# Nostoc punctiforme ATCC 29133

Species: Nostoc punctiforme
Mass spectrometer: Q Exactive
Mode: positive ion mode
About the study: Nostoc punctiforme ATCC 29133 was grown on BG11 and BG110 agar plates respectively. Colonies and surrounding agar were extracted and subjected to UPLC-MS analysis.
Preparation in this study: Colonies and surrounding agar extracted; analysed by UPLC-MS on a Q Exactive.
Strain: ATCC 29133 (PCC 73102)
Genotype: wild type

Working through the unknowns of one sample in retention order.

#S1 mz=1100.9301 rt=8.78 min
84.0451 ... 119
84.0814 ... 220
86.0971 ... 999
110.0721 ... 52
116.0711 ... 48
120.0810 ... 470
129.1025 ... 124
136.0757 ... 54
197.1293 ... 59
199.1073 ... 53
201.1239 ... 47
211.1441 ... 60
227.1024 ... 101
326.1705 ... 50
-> Small ions: 129.1025 C6H13N2O+, 86.0971 C5H12N+, 84.0814 C5H10N+, 84.0451 C4H6NO+.

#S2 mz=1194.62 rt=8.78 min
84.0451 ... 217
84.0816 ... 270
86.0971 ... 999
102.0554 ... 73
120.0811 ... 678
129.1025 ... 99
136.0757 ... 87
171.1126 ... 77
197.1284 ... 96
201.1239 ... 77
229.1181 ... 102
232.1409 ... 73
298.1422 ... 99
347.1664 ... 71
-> Small ions: 129.1025 C6H13N2O+, 102.0554 C4H8NO2+, 86.0971 C5H12N+, 84.0816 C5H10N+, 84.0451 C4H6NO+.

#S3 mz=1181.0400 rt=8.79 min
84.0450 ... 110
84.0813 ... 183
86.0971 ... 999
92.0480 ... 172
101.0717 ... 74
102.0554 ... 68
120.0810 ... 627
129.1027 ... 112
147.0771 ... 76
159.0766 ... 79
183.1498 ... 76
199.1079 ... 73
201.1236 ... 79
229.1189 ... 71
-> Small ions: 159.0766 C6H11N2O3+, 147.0771 C5H11N2O3+, 129.1027 C6H13N2O+, 102.0554 C4H8NO2+, 101.0717 C4H9N2O+, 86.0971 C5H12N+, 84.0813 C5H10N+, 84.0450 C4H6NO+.
